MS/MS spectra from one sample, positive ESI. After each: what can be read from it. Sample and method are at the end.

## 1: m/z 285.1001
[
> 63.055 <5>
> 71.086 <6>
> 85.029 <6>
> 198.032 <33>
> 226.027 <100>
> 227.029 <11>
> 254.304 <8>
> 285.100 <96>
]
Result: Best ion formula, uncertain: C14H18KN2O2+. This ion alone may not settle the call. Eluted at 1.2 min.
Peak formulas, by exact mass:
285.100 C14H18KN2O2+ precursor
226.027 C11H9KNO2+ (C3H9N lost)
198.032 C10H9KNO+ (C4H9NO lost)
85.029 C4H5O2+
71.086 C5H11+

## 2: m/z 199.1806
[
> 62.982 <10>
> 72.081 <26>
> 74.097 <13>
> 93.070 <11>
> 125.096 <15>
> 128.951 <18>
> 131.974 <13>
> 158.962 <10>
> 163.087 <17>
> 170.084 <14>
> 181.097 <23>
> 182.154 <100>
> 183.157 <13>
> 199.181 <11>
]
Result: C11H23N2O+; most likely C11H22N2O as [M+H]+. No structure assigned. Eluted at 2.7 min.
Peak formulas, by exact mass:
199.181 C11H23N2O+ precursor
182.154 C11H20NO+ (NH3 lost)
125.096 C8H13O+ (C3H10N2 lost)
93.070 C7H9+
74.097 C4H12N+
72.081 C4H10N+

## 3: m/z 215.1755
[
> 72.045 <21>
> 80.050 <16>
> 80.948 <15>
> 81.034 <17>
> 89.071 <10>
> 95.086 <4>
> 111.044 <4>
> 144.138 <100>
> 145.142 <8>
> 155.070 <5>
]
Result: Best ion formula, uncertain: C11H23N2O2+. Eluted at 3.5 min.
Peak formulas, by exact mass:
144.138 C8H18NO+ (C3H5NO lost)
111.044 C6H7O2+
95.086 C7H11+
89.071 C3H9N2O+
81.034 C5H5O+
80.050 C5H6N+
72.045 C3H6NO+

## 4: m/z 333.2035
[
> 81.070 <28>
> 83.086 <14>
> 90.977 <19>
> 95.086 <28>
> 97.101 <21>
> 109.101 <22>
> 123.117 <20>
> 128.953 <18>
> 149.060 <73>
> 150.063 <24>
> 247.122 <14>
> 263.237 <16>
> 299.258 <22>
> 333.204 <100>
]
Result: Best ion formula, uncertain: C18H30NaO4+. This ion alone may not settle the call. Eluted at 4.9 min.
Peak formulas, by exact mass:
333.204 C18H30NaO4+ precursor
149.060 C9H9O2+
123.117 C9H15+
109.101 C8H13+
97.101 C7H13+
95.086 C7H11+
83.086 C6H11+
81.070 C6H9+

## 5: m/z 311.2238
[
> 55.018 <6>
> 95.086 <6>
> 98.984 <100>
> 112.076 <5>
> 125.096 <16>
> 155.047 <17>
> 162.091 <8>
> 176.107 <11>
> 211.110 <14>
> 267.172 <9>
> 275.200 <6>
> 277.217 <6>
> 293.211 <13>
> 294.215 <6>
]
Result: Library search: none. No formula scored well. By mass alone: 95.086 C7H11+. Eluted at 5.1 min.

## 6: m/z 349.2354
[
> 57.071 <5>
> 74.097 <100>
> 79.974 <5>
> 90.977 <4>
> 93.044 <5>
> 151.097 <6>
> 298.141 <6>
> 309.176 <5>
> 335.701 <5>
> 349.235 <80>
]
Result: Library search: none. No formula scored well. By mass alone: 151.097 C6H15O4+, 74.097 C4H12N+. Eluted at 5.4 min.

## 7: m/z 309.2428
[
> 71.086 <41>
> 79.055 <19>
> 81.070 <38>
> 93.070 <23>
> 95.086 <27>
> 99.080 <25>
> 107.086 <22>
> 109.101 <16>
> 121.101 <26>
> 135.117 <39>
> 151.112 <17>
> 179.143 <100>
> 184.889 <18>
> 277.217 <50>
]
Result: Tentatively the lipid FA 18:3;O methyl ester (C19H32O3, [M+H]+). Eluted at 6.2 min.
Peak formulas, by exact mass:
277.217 C18H29O2+ (CH4O lost)
179.143 C12H19O+
151.112 C10H15O+
135.117 C10H15+
121.101 C9H13+
109.101 C8H13+
107.086 C8H11+
99.080 C6H11O+
95.086 C7H11+
93.070 C7H9+
81.070 C6H9+
79.055 C6H7+
71.086 C5H11+

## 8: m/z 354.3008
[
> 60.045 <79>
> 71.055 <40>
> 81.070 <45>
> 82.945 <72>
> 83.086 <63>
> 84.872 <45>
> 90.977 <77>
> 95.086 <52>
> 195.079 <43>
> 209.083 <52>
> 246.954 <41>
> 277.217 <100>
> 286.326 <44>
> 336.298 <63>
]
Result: Ion formula C21H40NO3+; adduct and structure open. Much of the strong signal is not assigned to this ion. Eluted at 6.2 min.

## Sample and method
Organism: Homo sapiens
MS platform: Q Exactive
Material: human milk
MassIVE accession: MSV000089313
